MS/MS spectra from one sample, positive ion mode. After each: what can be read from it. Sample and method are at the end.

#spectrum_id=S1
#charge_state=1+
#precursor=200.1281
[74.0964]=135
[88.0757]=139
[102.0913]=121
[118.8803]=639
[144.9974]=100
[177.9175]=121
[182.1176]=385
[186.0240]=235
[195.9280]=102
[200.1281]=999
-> Tentative composition C10H18NO3+. It comes off at 50 s.

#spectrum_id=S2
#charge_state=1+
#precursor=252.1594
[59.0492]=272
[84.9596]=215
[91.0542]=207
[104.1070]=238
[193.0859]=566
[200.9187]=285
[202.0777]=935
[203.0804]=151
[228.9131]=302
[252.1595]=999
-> Tentative composition C14H22NO3+. It comes off at 51 s.

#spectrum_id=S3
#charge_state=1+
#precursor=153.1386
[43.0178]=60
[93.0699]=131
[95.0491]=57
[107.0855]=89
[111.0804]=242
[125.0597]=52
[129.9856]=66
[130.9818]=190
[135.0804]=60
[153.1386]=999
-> Tentative composition C9H17N2+. This ion alone may not settle the call. It comes off at 51 s.

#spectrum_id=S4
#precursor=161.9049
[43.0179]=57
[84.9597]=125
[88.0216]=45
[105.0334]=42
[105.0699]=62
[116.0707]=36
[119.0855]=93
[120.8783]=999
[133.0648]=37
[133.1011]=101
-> No confident match or formula. It comes off at 52 s.

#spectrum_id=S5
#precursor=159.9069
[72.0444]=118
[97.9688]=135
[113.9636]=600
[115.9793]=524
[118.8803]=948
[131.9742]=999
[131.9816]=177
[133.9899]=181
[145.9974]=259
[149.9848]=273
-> Likely inorganic or metal-containing ion. Estimated probability 0.65. It comes off at 52 s.

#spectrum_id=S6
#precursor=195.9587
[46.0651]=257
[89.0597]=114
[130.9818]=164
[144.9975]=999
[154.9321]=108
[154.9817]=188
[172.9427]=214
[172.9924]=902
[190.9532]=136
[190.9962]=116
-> No annotation. It comes off at 53 s.

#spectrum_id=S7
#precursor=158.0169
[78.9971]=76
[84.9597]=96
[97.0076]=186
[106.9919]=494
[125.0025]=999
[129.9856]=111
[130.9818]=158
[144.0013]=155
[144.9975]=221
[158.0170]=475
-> Probably not a sample metabolite as such: calcium adduct ion, CaC6H11Cl+. Estimated probability 0.74. It comes off at 54 s.

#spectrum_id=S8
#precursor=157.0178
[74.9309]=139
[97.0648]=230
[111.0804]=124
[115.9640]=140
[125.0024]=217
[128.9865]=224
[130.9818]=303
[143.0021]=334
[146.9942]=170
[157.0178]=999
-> Mass differences fit C2H4 to 128.9865. It comes off at 54 s.

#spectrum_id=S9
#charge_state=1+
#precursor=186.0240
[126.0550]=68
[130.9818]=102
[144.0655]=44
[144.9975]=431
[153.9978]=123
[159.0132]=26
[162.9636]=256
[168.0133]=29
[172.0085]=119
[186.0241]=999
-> Probably not a sample metabolite as such: chromium adduct ion, CrC8H10N2+. Estimated probability 0.51. It comes off at 55 s.

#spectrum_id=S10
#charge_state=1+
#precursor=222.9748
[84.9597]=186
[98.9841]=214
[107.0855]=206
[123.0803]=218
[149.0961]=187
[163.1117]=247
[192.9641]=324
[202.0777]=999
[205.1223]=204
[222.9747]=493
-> Mass differences fit CH2O to 192.9641. It comes off at 55 s.

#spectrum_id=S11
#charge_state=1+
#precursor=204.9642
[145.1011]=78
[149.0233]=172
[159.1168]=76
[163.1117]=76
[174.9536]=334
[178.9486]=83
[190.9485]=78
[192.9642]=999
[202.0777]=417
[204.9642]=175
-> Mass differences fit CH2O to 174.9536. It comes off at 56 s.

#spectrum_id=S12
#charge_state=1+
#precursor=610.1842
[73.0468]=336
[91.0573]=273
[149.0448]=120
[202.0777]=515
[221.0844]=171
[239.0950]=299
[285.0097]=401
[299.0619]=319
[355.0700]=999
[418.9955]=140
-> Likely siloxane background ion. Estimated probability 0.95. It comes off at 56 s.

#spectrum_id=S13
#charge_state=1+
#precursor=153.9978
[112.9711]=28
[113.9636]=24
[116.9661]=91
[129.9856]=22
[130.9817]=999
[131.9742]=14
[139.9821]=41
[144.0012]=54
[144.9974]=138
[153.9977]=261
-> Likely inorganic or metal-containing ion. Estimated probability 0.80. It comes off at 59 s.

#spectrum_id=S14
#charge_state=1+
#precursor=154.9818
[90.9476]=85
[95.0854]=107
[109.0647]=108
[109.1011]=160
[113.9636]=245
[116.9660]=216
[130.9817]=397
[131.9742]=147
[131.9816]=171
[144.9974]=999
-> Probably not a sample metabolite as such: chromium adduct ion, CrC7H5N+. Estimated probability 0.56. It comes off at 61 s.

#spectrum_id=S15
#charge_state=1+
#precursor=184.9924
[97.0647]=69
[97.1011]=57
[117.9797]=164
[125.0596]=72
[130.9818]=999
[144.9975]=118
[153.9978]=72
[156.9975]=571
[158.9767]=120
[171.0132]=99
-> Mass differences fit CO to 156.9975. It comes off at 62 s.

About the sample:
Mass spectrometer: Orbitrap Exploris 120
Run type: blank
Method: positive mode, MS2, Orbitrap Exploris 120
Title: DOM Interlab LCMS Study - Lab 19
